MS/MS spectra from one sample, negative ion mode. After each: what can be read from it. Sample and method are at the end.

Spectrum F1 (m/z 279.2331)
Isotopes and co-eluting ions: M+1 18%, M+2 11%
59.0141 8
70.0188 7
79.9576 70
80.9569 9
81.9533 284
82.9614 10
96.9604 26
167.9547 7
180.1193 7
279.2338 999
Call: Tentative composition C18H31O2-. tR 47 s. Energy setting: 77.

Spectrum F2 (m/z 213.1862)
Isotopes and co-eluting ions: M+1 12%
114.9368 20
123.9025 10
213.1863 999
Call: The ion is C13H25O2-. This scan alone may not settle the call. tR 48 s. Energy setting: 77.

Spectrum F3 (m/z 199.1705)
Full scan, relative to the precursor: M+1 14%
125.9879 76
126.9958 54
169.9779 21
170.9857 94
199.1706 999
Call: The ion is C12H23O2-. tR 48 s. Energy setting: 77.

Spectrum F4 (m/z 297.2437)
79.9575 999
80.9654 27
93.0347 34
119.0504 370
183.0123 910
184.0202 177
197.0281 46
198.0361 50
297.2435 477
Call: C18H33O3-; most likely C18H34O3 as [M-H]-. No structure assigned. The spectrum may be mixed. tR 48 s. Energy setting: 77.

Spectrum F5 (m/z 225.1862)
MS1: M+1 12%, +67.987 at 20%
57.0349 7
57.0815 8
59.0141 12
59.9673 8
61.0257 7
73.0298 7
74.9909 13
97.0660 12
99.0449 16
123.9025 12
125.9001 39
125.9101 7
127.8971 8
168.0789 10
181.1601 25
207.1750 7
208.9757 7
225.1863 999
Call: The ion is C14H25O2-. Possibly formed in the source. tR 48 s. Energy setting: 77.

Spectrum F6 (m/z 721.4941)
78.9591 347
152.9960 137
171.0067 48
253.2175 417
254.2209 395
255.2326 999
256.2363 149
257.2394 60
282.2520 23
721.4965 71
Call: Tentative composition C38H72O10P-. tR 49 s. Energy setting: 77.

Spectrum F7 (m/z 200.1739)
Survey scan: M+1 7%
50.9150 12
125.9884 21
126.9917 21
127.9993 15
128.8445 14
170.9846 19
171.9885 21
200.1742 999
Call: The ion is C12H23O2-. What was isolated is the M+1 isotope of that ion. tR 50 s. Energy setting: 77.

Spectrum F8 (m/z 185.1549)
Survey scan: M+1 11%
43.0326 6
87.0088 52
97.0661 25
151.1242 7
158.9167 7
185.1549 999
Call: C11H21O2-; most likely C11H22O2 as [M-H]-. No structure assigned. tR 51 s. Energy setting: 77.

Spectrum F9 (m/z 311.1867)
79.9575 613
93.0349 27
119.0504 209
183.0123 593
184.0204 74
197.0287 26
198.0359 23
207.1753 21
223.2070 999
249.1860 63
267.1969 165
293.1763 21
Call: C17H27O5-; most likely C17H28O5 as [M-H]-. No structure assigned. The spectrum may be mixed. tR 52 s. Energy setting: 77.
Assigned peaks: m/z 267.1969 C16H27O3- (CO2 lost); m/z 249.1860 C16H25O2- (CH2O3 lost); m/z 223.2070 C15H27O- (C2O4 lost); m/z 119.0504 C8H7O-
Ranked candidates for C17H28O5 [M-H]-: 11-(2-hydroxy-3,4-dimethyl-5-oxofuran-2-yl)undecanoic acid, CC1=C(C)C(O)(CCCCCCCCCCC(=O)O)OC1=O 0.19; COC(C)(C)CCCC(C)CC=C(C(=O)O)C(C)=CC(=O)O 0.15; 5-oxo-2-(1-oxododecan-2-yl)oxolane-2-carboxylic acid, CCCCCCCCCCC(C=O)C1(C(=O)O)CCC(=O)O1 0.03; other 0.63

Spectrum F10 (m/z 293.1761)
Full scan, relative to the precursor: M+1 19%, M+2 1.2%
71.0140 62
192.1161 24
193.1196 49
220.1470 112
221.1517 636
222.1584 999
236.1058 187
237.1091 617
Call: C17H25O4-; most likely C17H26O4 as [M-H]-. No structure assigned. Much of the strong signal is not assigned to this ion. tR 52 s. Energy setting: 77.

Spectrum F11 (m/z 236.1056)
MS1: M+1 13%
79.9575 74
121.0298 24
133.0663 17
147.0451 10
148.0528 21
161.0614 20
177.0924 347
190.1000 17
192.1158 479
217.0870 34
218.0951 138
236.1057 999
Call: Neutral losses: H2O to 218.0951, CO2 to 192.1158. Candidate ion formulas, none certain: C9H19NO4P-, score 0.14. tR 52 s. Energy setting: 77.

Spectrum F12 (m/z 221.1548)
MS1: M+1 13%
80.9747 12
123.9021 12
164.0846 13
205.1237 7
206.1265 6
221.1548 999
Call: The ion is C14H21O2-. Possibly formed in the source. tR 52 s. Energy setting: 77.

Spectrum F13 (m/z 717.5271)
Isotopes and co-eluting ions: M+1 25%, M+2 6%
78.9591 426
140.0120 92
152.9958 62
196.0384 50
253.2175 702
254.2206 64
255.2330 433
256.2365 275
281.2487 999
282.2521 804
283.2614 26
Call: Tentatively the lipid PE 34:1 (C39H76NO8P, [M-H]-). What was isolated is the M+1 isotope of that ion. tR 53 s. Energy setting: 77.

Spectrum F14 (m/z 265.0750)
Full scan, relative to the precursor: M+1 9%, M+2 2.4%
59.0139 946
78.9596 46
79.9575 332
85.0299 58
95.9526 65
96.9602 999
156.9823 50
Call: Tentative composition C10H17O6S-. tR 53 s. Energy setting: 77.
Assigned peaks: m/z 156.9823 C2H5O6S-; m/z 96.9602 HO4S-; m/z 85.0299 C4H5O2-; m/z 59.0139 C2H3O2-

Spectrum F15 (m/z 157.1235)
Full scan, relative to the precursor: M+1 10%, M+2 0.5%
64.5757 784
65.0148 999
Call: The ion is C9H17O2-. This scan alone may not settle the call. Much of the strong signal is not assigned to this ion. tR 53 s. Energy setting: 77.

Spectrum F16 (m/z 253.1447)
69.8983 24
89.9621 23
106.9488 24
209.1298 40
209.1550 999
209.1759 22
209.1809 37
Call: Likely C=C1C(=O)OC(CCCCCCCC)C1C(=O)O (C14H22O4, [M-H]-). This scan alone may not settle the call. The spectrum may be mixed. tR 54 s. Energy setting: 77.
Assigned peaks: m/z 209.1550 C13H21O2- (CO2 lost)
Ranked candidates for C14H22O4 [M-H]-: C=C1C(=O)OC(CCCCCCCC)C1C(=O)O 0.76; other 0.24

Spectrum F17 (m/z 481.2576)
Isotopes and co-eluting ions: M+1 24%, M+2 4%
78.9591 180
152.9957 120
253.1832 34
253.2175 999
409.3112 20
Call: Likely the lipid LPG 16:1 (C22H43O9P, [M-H]-). tR 54 s. Energy setting: 77.
Assigned peaks: m/z 253.2175 C16H29O2-; m/z 152.9957 C3H6O5P-; m/z 78.9591 O3P-

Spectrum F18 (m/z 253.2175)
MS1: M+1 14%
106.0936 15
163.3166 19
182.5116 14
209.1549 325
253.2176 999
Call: C16H29O2-; most likely C16H30O2 as [M-H]-. No structure assigned. This scan alone may not settle the call. tR 54 s. Energy setting: 77.
Assigned peaks: m/z 253.2176 C16H29O2- (precursor); m/z 209.1549 C13H21O2- (C3H8 lost)

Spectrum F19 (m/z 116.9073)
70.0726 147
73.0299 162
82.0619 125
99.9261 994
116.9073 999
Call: Tentative composition CCl3-. tR 55 s. Energy setting: 77.

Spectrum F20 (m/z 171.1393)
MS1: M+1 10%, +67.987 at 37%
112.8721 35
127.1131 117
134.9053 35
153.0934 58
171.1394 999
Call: C10H19O2-; most likely C10H20O2 as [M-H]-. No structure assigned. tR 55 s. Energy setting: 77.

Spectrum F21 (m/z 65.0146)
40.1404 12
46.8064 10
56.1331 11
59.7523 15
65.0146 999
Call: The ion is C3HN2-. This scan alone may not settle the call. tR 56 s. Energy setting: 77.

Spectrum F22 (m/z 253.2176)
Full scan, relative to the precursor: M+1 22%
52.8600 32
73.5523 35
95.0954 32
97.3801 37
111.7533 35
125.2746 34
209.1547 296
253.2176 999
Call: C16H29O2-; most likely C16H30O2 as [M-H]-. No structure assigned. This scan alone may not settle the call. tR 58 s. Energy setting: 77.
Assigned peaks: m/z 253.2176 C16H29O2- (precursor); m/z 209.1547 C13H21O2- (C3H8 lost)

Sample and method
Instrument: Thermo Orbitrap Exploris 240
This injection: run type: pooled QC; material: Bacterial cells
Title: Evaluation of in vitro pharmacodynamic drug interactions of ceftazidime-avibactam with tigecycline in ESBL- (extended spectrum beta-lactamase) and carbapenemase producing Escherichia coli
